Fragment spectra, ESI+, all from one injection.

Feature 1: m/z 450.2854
74.097 100
218.079 12
57.071 11 C4H9+
303.342 5
Annotation?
Best ion formula, uncertain: C25H40NO6+. A better scan would help confirm this. Confidence 0.74. Retention 504 s.

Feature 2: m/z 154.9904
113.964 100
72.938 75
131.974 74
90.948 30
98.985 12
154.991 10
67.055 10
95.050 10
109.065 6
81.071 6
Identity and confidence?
Likely inorganic or metal-containing ion. Confidence 0.80. Retention 506 s.

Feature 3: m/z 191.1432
191.143 100 C13H19O+ precursor
167.977 51
139.982 46
173.133 38 C13H17+ loss of H2O
131.086 25 C10H11+ loss of C3H8O
116.966 23
173.096 21
145.101 19 C11H13+ loss of C2H6O
107.086 13 C8H11+ loss of C5H8O
147.117 13 C11H15+ loss of C2H4O
Best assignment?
Ion formula C13H19O+; adduct and structure open. Confidence 1.00. Retention 507 s.

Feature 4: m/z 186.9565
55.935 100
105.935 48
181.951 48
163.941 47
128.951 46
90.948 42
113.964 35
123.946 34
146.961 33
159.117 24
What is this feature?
Likely inorganic or metal-containing ion. Confidence 0.80. Retention 512 s.

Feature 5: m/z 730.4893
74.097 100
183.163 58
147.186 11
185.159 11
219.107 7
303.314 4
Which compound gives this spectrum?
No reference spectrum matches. Candidate ion formulas, none certain: C42H68NO9+, score 0.29. By mass alone: 74.097 C4H12N+. Retention 514 s.

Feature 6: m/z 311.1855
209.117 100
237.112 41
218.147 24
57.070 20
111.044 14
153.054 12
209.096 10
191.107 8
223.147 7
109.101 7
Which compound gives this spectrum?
Ion formula C17H27O5+; adduct and structure open. A better scan would help confirm this. Retention 515 s.

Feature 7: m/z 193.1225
193.122 100 C12H17O2+ precursor
57.071 64 C4H9+ loss of C8H8O2
137.060 24 C8H9O2+ loss of C4H8
109.065 7 C7H9O+ loss of C5H8O
105.070 3 C8H9+ loss of C4H8O2
119.086 3 C9H11+ loss of C3H6O2
133.101 3 C10H13+ loss of C2H4O2
175.148 3
Identity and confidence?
Ion C12H17O2+, likely [M+H]+ of C12H16O2; structure open. Confidence 0.74. Retention 516 s.

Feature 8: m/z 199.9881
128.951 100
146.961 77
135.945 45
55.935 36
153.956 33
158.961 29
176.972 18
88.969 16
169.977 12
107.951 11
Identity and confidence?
Likely inorganic or metal-containing ion. Confidence 0.80. Retention 516 s.

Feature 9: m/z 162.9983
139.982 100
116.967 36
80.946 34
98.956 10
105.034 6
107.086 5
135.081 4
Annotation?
Likely inorganic or metal-containing ion. A better scan would help confirm this. Confidence 0.78. Retention 517 s.

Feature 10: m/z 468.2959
74.097 100 C4H12N+
57.071 11 C4H9+
Annotation?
Best ion formula, uncertain: C25H42NO7+. Confidence 0.52. Retention 517 s.

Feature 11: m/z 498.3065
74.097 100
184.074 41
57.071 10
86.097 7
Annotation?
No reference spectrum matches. Candidate ion formulas, none certain: C26H44NO8+, score 0.71. Assuming C26H44NO8+: main product ions: 86.097 C5H12N+, 74.097 C4H12N+, 57.071 C4H9+. Retention 520 s.

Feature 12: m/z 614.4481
74.097 100
59.050 87 C3H7O+
117.091 20 C6H13O2+
115.076 13 C6H11O2+
57.071 11 C4H9+
57.034 10 C3H5O+
441.015 6
181.084 5
361.249 5
81.071 5 C6H9+
What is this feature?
Best ion formula, uncertain: C30H64NO11+. Class: Organooxygen compounds. Confidence 0.68. Retention 521 s.

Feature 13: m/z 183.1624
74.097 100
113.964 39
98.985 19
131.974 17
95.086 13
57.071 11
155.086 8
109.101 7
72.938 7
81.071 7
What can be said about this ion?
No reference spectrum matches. Formula: undetermined. By mass alone: 109.101 C8H13+, 74.097 C4H12N+. Retention 521 s.

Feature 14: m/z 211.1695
95.086 100 C7H11+ loss of C6H12O2
81.071 57 C6H9+ loss of C7H14O2
211.169 55 C13H23O2+ precursor
109.102 51 C8H13+ loss of C5H10O2
67.055 43 C5H7+ loss of C8H16O2
175.148 37 C13H19+ loss of 2 H2O
55.055 37 C4H7+ loss of C9H16O2
83.086 37 C6H11+ loss of C7H12O2
69.071 32 C5H9+ loss of C8H14O2
119.086 26
What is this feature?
Probably FA 13:1;O, C13H24O3, as [M+H-H2O]+. Confidence 0.74. Retention 521 s.

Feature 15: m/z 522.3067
74.097 100 C4H12N+
217.178 22
57.071 10 C4H9+
303.348 6
452.243 5
325.742 4
100.118 4
Identity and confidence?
[M+H]+ of C28H43NO8; a weak lead is CCC(C)NC(Cc1ccc(OC(=O)C(C)(C)C)c(OC(=O)C(C)(C)C)c1)(OC(=O)C(C)(C)C)C(=O)O or something close to it. A better scan would help confirm this. Confidence 0.50. Retention 523 s.
Ranked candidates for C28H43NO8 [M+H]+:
- CCC(C)NC(Cc1ccc(OC(=O)C(C)(C)C)c(OC(=O)C(C)(C)C)c1)(OC(=O)C(C)(C)C)C(=O)O, p=0.12
- something else, p=0.88

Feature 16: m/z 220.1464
220.146 100 C11H23ClNO+ precursor
83.086 85 C6H11+ loss of C5H12ClNO
69.071 77 C5H9+ loss of C6H14ClNO
149.133 49
57.071 27 C4H9+ loss of C7H14ClNO
100.076 26 C5H10NO+ loss of C6H13Cl
167.143 25
55.055 25 C4H7+ loss of C7H16ClNO
97.065 22 C6H9O+ loss of C5H14ClN
184.170 22 C11H22NO+ loss of HCl
Best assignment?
[M+H]+ of C11H22ClNO; a weak lead is 11-chloroundecanamide, NC(=O)CCCCCCCCCCCl or something close to it. A better scan would help confirm this. Confidence 0.51. Retention 525 s.
Ranked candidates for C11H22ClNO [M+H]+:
- 11-chloroundecanamide, NC(=O)CCCCCCCCCCCl, p=0.51
- something else, p=0.49

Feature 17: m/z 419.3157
71.086 100 C5H11+
149.023 82 C8H5O3+
57.071 47 C4H9+
85.102 45 C6H13+
74.097 27
303.345 9
121.101 8 C9H13+
133.101 8 C10H13+
207.116 6
216.978 6
Best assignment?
Ion C26H43O4+, likely [M+H]+ of C26H42O4; structure open. Class: Benzene and substituted derivatives. Confidence 0.95. Retention 526 s.
Ranked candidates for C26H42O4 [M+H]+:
- Diisononyl phthalate, CC(C)CCCCCCOC(=O)c1ccccc1C(=O)OCCCCCCC(C)C, p=0.30
- Bis(3,5,5-trimethylhexyl) phthalate, CC(CCOC(=O)c1ccccc1C(=O)OCCC(C)CC(C)(C)C)CC(C)(C)C, p=0.05
- bis(2,4-dimethylheptyl) benzene-1,2-dicarboxylate, CCCC(C)CC(C)COC(=O)c1ccccc1C(=O)OCC(C)CC(C)CCC, p=0.03
- something else, p=0.62

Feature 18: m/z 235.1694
235.169 100 C15H23O2+ precursor
179.143 44 C12H19O+ loss of C3H4O
121.101 44 C9H13+ loss of C6H10O2
189.164 29 C14H21+ loss of CH2O2
57.034 20 C3H5O+ loss of C12H18O
217.159 15 C15H21O+ loss of H2O
119.086 15 C9H11+ loss of C6H12O2
133.101 14 C10H13+ loss of C5H10O2
57.071 13 C4H9+ loss of C11H14O2
95.086 12 C7H11+ loss of C8H12O2
Annotation?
Ion C15H23O2+, likely [M+H]+ of C15H22O2; structure open. Confidence 0.87. Retention 530 s.

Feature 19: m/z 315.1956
315.195 100 C20H27O3+ precursor
297.185 31
255.137 12
157.102 8 C12H13+ loss of C8H14O3
251.180 8 C19H23+ loss of CH2O2 + H2O
223.112 8
119.086 8 C9H11+ loss of C11H16O3
269.154 8 C18H21O2+ loss of C2H6O
159.118 7 C12H15+ loss of C8H12O3
209.134 7 C16H17+ loss of C4H10O3
Identity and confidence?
Ion formula C20H27O3+; adduct and structure open. Confidence 1.00. Retention 531 s.

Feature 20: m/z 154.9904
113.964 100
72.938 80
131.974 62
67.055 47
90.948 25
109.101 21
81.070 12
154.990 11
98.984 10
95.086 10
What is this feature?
Probably not a sample metabolite as such: iron adduct ion, FeC4H7N2O+. Confidence 0.95. Retention 533 s.

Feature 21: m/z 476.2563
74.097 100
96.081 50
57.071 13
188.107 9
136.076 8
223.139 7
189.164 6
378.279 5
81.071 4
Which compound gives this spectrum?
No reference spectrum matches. Formula: undetermined. By mass alone: 136.076 C8H10NO+, 96.081 C6H10N+, 74.097 C4H12N+. Retention 539 s.

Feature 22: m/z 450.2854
74.097 100 C4H12N+
57.071 12 C4H9+
303.338 5
303.305 4 C22H39+ loss of C3HNO6
199.076 4 C13H11O2+
Identity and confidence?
Best ion formula, uncertain: C25H40NO6+. A better scan would help confirm this. Confidence 0.83. Retention 540 s.

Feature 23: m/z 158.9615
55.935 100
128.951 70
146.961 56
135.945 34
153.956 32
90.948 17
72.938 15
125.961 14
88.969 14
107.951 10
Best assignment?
Likely inorganic or metal-containing ion. Confidence 0.80. Retention 540 s.

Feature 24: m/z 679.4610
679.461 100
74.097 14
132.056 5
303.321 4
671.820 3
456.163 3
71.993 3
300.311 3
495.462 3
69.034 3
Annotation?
Best ion formula, uncertain: C33H68NaO12+. This ion alone may not settle the call. Retention 541 s.

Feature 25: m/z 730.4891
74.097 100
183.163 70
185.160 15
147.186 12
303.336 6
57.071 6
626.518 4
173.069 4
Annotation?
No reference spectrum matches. Candidate ion formulas, none certain: C42H68NO9+, score 0.46. By mass alone: 74.097 C4H12N+. Retention 544 s.

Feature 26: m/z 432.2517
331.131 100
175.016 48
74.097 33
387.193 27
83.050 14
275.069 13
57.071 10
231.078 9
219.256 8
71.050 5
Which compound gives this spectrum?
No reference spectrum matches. Formula: undetermined. By mass alone: 83.050 C5H7O+, 74.097 C4H12N+, 71.050 C4H7O+. Retention 544 s.

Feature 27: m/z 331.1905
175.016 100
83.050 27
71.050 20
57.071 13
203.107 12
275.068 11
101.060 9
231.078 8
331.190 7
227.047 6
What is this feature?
Best ion formula, uncertain: C20H27O4+. Some main peaks are unassigned, so the spectrum may be mixed. Retention 544 s.

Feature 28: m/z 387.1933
175.016 100
331.131 94 C17H19N2O5+ loss of C4H8
83.050 28 C5H7O+
275.068 19 C13H11N2O5+ loss of C8H16
57.071 17 C4H9+
71.050 16 C4H7O+
231.078 13
101.060 11 C5H9O2+
227.047 6
Which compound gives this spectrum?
Best ion formula, uncertain: C21H27N2O5+. Confidence 0.75. Retention 545 s.

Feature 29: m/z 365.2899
59.050 100 C3H7O+
248.107 32
57.071 19 C4H9+
181.065 12
117.091 5 C6H13O2+
74.097 5
266.093 5
223.745 5
143.086 4 C11H11+
201.993 4
Annotation?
Ion C19H41O6+, likely [M+H]+ of C19H40O6; structure open. Class: Organooxygen compounds. Confidence 0.74. Retention 546 s.
Ranked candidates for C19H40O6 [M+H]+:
- 5,8,11,14-tetramethyl-4,7,10,13,16-pentaoxaicosan-2-ol, CCCCOCC(C)OCC(C)OCC(C)OCC(C)OCC(C)O, p=0.18
- CCCCOC(C)COC(C)COC(C)COC(C)COC(C)CO, p=0.08
- something else, p=0.74

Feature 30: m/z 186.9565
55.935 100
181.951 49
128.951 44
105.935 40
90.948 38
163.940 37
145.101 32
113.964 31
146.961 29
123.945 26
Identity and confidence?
Likely inorganic or metal-containing ion. Confidence 0.80. Retention 547 s.

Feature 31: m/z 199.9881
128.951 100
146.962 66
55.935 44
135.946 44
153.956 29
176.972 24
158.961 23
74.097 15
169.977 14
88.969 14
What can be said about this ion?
Likely inorganic or metal-containing ion. Confidence 0.80. Retention 549 s.

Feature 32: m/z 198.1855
181.065 100
198.185 56 C12H24NO+ precursor
83.086 55 C6H11+ loss of C6H13NO
163.148 40 C12H19+ loss of H2O + NH3
97.102 31 C7H13+ loss of C5H11NO
69.071 28 C5H9+ loss of C7H15NO
181.159 19 C12H21O+ loss of NH3
55.055 18 C4H7+ loss of C8H17NO
57.071 16 C4H9+ loss of C8H15NO
107.086 16 C8H11+ loss of C4H13NO
What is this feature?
Ion formula C12H24NO+; adduct and structure open. Confidence 1.00. Retention 550 s.

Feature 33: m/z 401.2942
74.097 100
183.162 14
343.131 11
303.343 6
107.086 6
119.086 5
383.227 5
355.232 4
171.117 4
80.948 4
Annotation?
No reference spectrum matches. Formula: undetermined. By mass alone: 107.086 C8H11+, 74.097 C4H12N+. Retention 550 s.

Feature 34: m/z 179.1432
137.096 100 C9H13O+ loss of C3H6
179.143 98 C12H19O+ precursor
137.133 73 C10H17+ loss of C2H2O
95.086 49 C7H11+ loss of C5H8O
121.101 21 C9H13+ loss of C3H6O
135.117 17 C10H15+ loss of C2H4O
107.086 12 C8H11+ loss of C4H8O
123.081 11 C8H11O+ loss of C4H8
81.070 8 C6H9+ loss of C6H10O
57.071 7 C4H9+ loss of C8H10O
Identity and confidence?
Ion C12H19O+, likely [M+H]+ of C12H18O; structure open. Confidence 0.75. Retention 551 s.

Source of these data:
Source given for the study: environmental samples
Acquired on: Q Exactive HF
Study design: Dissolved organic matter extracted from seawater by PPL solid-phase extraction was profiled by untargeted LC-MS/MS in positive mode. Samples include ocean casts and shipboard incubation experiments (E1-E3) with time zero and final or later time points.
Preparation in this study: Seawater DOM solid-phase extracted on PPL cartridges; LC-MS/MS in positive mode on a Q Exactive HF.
This injection: material: seawater dissolved organic matter; extract: PPL solid-phase extraction; setting: ocean cast 43; method: LC-MS/MS positive mode, Q Exactive HF
Study: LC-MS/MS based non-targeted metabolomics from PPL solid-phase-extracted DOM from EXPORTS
Tags: DOM, LC-MS/MS
Repository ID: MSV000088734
